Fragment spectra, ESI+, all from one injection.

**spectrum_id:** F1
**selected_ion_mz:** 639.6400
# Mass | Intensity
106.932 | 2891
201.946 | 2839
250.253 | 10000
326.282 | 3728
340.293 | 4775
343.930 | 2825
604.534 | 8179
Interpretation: A weak lead: Cer 40:1;O2, C40H79NO3, [M+NH4]+. Much of the strong signal is not assigned to this ion. Eluted at 17.2 min. Collision energy 30.

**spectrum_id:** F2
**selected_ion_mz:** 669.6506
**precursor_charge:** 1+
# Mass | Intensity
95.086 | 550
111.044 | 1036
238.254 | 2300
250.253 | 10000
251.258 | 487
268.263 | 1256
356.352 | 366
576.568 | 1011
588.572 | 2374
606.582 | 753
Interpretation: Tentative composition C41H85N2O4+. Eluted at 17.2 min. Collision energy 30.
Assigned peaks: 95.086 = C7H11+; 111.044 = C6H7O2+; 250.253 = C17H32N+; 268.263 = C17H34NO+; 588.572 = C39H74NO2+ (C2H11NO2 lost); 606.582 = C39H76NO3+ (C2H9NO lost)

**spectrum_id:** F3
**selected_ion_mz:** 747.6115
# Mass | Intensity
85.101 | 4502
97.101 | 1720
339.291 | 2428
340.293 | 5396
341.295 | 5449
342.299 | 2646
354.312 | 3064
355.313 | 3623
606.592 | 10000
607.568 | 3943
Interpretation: Neutral losses: C2H8NO4P to 606.592. Low-mass fragments fit 97.101 C7H13+, 85.101 C6H13+. Eluted at 17.2 min. Collision energy 30.

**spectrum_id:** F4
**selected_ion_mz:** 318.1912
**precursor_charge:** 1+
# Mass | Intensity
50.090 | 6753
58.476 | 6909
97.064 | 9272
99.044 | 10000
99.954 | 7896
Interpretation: Tentative composition C15H28NO6+. Much of the strong signal is not assigned to this ion. Eluted at 17.2 min. Collision energy 30.

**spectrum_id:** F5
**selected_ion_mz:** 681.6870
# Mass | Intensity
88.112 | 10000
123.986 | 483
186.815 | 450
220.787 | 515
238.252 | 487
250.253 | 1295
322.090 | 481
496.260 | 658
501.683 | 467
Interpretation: A weak lead: Cer 43:1;O2, C43H85NO3, [M+NH4]+. A better scan would help confirm this. Eluted at 17.2 min. Collision energy 30.
Assigned peaks: 88.112 = C5H14N+; 238.252 = C16H32N+; 250.253 = C17H32N+

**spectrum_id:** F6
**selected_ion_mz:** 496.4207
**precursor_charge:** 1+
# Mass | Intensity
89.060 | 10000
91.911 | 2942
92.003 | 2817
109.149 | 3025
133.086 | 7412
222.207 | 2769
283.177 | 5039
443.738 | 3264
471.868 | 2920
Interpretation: Tentative composition C26H58NO7+. Eluted at 17.2 min. Collision energy 30.

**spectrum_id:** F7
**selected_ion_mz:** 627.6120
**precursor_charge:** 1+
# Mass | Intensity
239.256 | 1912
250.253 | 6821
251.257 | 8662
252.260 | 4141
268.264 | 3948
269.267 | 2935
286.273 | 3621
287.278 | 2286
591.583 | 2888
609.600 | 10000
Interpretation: Neutral losses: H2O to 609.600. The spectrum may be mixed. Eluted at 17.2 min. Collision energy 30.

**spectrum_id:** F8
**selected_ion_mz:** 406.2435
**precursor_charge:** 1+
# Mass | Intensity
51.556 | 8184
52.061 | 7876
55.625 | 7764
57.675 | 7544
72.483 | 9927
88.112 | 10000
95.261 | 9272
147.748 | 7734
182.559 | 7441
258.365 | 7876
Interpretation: Tentative composition C19H36NO8+. A better scan would help confirm this. Much of the strong signal is not assigned to this ion. Eluted at 17.2 min. Collision energy 30.

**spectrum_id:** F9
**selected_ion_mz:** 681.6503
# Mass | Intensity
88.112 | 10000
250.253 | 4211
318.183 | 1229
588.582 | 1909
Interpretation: Likely the lipid Cer 42:2;O3 (C42H81NO4, [M+NH4]+). A better scan would help confirm this. The spectrum may be mixed. Eluted at 17.2 min. Collision energy 30.
Assigned peaks: 88.112 = C5H14N+; 250.253 = C17H32N+

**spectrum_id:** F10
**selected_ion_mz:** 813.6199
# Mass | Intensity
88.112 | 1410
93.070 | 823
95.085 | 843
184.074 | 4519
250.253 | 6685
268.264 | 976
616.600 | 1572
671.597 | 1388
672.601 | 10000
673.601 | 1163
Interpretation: Composition C46H87NO8P+; not identified further. Likely class: Glycerophospholipids. The selected precursor is its M+1 isotope peak. Eluted at 17.2 min. Collision energy 30.

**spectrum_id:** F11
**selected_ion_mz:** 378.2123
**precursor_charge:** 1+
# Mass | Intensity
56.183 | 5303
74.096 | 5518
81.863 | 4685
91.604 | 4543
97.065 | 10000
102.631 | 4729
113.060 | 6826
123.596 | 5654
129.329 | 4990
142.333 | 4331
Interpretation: Composition C17H32NO8+; not identified further. A better scan would help confirm this. Much of the strong signal is not assigned to this ion. Eluted at 17.2 min. Collision energy 30.

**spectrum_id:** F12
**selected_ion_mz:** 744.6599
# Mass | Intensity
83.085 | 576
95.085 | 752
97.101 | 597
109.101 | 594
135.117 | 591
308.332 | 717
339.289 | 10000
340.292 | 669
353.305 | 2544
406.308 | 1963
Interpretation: Low-mass fragments fit 135.117 C10H15+, 109.101 C8H13+, 97.101 C7H13+, 95.085 C7H11+, 83.085 C6H11+. The spectrum may be mixed. Eluted at 17.2 min. Collision energy 30.

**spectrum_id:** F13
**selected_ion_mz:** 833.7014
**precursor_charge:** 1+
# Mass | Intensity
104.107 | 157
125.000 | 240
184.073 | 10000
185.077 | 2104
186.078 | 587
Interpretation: A weak lead: SM 42:1;O3, C47H95N2O7P, [M+H]+. The selected precursor is its M+2 isotope peak. Eluted at 17.2 min. Collision energy 30.

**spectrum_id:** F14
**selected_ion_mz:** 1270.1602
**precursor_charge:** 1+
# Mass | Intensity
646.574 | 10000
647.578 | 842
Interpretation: Composition C78H154N2NaO8+; not identified further. Another ion of the same compound would help confirm this. Much of the strong signal is not assigned to this ion. Eluted at 17.2 min. Collision energy 30.

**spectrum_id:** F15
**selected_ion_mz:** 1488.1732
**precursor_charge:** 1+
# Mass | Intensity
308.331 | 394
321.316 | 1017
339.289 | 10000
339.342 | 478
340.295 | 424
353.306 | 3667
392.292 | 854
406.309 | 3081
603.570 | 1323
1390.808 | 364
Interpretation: Tentative composition C84H165N2O14P2+. Eluted at 17.2 min. Collision energy 30.
Assigned peaks: 339.289 = C21H39O3+; 392.292 = C20H43NO4P+; 406.309 = C28H40NO+

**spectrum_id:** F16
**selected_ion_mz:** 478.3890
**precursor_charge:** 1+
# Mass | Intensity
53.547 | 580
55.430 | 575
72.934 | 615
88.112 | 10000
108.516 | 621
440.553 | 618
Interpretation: Composition C29H52NO4+; not identified further. A better scan would help confirm this. Eluted at 17.2 min. Collision energy 30.
Assigned peaks: 88.112 = C5H14N+

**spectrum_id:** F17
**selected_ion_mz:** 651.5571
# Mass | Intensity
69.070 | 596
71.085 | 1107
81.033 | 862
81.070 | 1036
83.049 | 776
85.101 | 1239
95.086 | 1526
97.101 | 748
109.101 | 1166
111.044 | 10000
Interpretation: Ion C40H75O6+, likely [M+H]+ of C40H74O6; structure open. Eluted at 17.2 min. Collision energy 30.
Ranked candidates for C40H74O6 [M+H]+: 0.46 CCCCCCCCCCCCCCCCCC(=O)OC1COC2C(OC(=O)CCCCCCCCCCCCCCC)COC12; 0.54 none of these
Assigned peaks: 69.070 = C5H9+; 71.085 = C5H11+; 81.033 = C5H5O+; 81.070 = C6H9+; 83.049 = C5H7O+; 85.101 = C6H13+; 95.086 = C7H11+; 97.101 = C7H13+; 109.101 = C8H13+; 111.044 = C6H7O2+

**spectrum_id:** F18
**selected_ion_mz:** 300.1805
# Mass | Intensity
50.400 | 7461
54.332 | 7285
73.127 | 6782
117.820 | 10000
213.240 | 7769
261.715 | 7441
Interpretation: Tentative composition C15H26NO5+. Another ion of the same compound would help confirm this. Much of the strong signal is not assigned to this ion. Eluted at 17.1 min. Collision energy 30.

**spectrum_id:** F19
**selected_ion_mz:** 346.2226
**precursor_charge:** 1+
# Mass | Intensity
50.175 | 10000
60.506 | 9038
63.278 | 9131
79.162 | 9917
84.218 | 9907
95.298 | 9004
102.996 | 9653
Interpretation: Tentative composition C17H32NO6+. A better scan would help confirm this. Much of the strong signal is not assigned to this ion. Eluted at 17.2 min. Collision energy 30.

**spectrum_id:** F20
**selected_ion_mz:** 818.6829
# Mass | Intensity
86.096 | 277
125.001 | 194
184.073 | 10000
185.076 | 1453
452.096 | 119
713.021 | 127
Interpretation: Likely the lipid PC O-38:2 (C46H90NO7P, [M+NH4]+). The selected precursor is its M+1 isotope peak. Eluted at 17.2 min. Collision energy 30.

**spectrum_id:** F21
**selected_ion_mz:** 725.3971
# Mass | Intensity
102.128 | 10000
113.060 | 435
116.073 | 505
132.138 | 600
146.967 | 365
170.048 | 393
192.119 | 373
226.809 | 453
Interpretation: Low-mass fragments fit 132.138 C7H18NO+, 102.128 C6H16N+. The spectrum may be mixed. Eluted at 17.2 min. Collision energy 30.

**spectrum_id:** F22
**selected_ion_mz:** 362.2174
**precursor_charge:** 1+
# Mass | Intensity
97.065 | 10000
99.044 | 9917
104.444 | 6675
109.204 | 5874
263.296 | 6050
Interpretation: Tentative composition C17H32NO7+. Eluted at 17.2 min. Collision energy 30.
Ranked candidates for C17H28O7 [M+NH4]+: 0.34 [6-oxo-6-(2-prop-2-enoyloxyethoxy)hexyl] 6-hydroxyhexanoate, C=CC(=O)OCCOC(=O)CCCCCOC(=O)CCCCCO; 0.66 none of these
Assigned peaks: 97.065 = C6H9O+; 99.044 = C5H7O2+

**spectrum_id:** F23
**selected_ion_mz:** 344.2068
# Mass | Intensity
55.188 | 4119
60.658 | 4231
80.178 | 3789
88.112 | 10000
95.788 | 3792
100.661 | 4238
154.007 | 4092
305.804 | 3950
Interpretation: Tentative composition C17H30NO6+. Another ion of the same compound would help confirm this. Much of the strong signal is not assigned to this ion. The spectrum may be mixed. Eluted at 17.1 min. Collision energy 30.

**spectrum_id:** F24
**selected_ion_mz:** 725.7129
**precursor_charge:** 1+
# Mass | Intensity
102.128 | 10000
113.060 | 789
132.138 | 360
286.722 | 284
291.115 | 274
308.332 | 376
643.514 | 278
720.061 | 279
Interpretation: Low-mass fragments fit 113.060 C6H9O2+, 102.128 C6H16N+. Formula candidates: C45H93N2O4+ (score 0.48, explains 63%). Eluted at 17.2 min. Collision energy 30.

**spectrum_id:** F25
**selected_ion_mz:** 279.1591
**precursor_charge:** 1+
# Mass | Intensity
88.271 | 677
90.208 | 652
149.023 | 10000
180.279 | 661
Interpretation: Composition C16H23O4+; not identified further. Likely class: Benzene and substituted derivatives. A better scan would help confirm this. Eluted at 17.2 min. Collision energy 30.
Ranked candidates for C16H22O4 [M+H]+: 0.23 Dibutyl phthalate, CCCCOC(=O)c1ccccc1C(=O)OCCCC; 0.07 Diisobutyl phthalate, CC(C)COC(=O)c1ccccc1C(=O)OCC(C)C; 0.05 Octyl hydrogen phthalate, CCCCCCCCOC(=O)c1ccccc1C(=O)O; 0.65 none of these
Assigned peaks: 149.023 = C8H5O3+ (C8H18O lost)

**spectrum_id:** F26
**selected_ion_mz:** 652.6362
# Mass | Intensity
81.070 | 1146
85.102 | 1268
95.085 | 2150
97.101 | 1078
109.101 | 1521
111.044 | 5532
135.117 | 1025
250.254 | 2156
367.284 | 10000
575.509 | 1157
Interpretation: Low-mass fragments fit 135.117 C10H15+, 111.044 C6H7O2+, 109.101 C8H13+, 97.101 C7H13+, 95.085 C7H11+, 81.070 C6H9+. Eluted at 17.2 min. Collision energy 30.

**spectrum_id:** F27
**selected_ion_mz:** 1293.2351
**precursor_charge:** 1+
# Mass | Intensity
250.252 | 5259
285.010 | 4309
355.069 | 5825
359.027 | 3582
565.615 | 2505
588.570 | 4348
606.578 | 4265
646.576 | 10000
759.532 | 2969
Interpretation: Reads as siloxane background ion. A better scan would help confirm this. Eluted at 17.2 min. Collision energy 30.

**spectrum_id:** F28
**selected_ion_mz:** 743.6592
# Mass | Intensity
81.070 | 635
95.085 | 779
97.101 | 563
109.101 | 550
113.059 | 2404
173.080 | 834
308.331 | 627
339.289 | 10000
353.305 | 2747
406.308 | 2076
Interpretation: Low-mass fragments fit 173.080 C8H13O4+, 113.059 C6H9O2+, 109.101 C8H13+, 97.101 C7H13+, 95.085 C7H11+, 81.070 C6H9+. Eluted at 17.2 min. Collision energy 30.

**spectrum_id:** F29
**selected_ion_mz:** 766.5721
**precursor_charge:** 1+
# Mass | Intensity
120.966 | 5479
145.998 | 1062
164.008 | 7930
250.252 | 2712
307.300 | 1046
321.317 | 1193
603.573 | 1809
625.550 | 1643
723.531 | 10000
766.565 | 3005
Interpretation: Tentative composition C42H82NNaO7P+. Eluted at 17.2 min. Collision energy 30.

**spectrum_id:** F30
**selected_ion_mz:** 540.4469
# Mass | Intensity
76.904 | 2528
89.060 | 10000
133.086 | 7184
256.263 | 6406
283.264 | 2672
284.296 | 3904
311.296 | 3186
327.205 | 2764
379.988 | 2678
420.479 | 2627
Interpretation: Composition C28H62NO8+; not identified further. A better scan would help confirm this. Eluted at 17.2 min. Collision energy 30.

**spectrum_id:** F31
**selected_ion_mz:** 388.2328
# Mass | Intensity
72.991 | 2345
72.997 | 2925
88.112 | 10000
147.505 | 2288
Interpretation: Tentative composition C19H34NO7+. Another ion of the same compound would help confirm this. Eluted at 17.2 min. Collision energy 30.
Assigned peaks: 72.991 = C2HO3+; 88.112 = C5H14N+

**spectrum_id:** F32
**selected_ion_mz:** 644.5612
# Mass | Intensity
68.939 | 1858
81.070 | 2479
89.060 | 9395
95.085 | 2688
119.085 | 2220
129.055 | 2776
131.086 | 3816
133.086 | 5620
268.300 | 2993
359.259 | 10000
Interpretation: Tentative composition C41H74NO4+. Eluted at 17.2 min. Collision energy 30.
Assigned peaks: 81.070 = C6H9+; 95.085 = C7H11+; 119.085 = C9H11+; 129.055 = C6H9O3+; 131.086 = C10H11+; 268.300 = C18H38N+

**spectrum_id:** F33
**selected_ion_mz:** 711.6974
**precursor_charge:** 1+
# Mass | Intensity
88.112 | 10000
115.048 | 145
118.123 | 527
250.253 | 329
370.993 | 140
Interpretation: Formula candidates: C44H91N2O4+ (score 0.89, explains 75%). Assuming C44H91N2O4+: peaks explained: 118.123 C6H16NO+, 88.112 C5H14N+. Eluted at 17.2 min. Collision energy 30.

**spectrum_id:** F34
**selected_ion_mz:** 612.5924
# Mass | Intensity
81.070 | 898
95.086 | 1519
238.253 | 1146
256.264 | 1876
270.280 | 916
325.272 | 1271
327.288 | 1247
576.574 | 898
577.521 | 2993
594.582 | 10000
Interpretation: Ion C38H78NO4+, likely [M+H]+ of C38H77NO4; structure open. Likely class: Sphingolipids. The spectrum may be mixed. Eluted at 17.2 min. Collision energy 30.
Assigned peaks: 81.070 = C6H9+; 95.086 = C7H11+; 238.253 = C16H32N+; 325.272 = C20H37O3+; 327.288 = C20H39O3+; 594.582 = C38H76NO3+ (H2O lost)

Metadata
Species: Caenorhabditis elegans
Acquired on: Thermo Orbitrap ID-X Tribrid
Time: day 1 adult
Method: positive mode lipidomics, C18
Medium: NGM plates with OP50, 51 mM NaCl
Genotype: wild type
Material: whole worms (day 1 adults)
Sample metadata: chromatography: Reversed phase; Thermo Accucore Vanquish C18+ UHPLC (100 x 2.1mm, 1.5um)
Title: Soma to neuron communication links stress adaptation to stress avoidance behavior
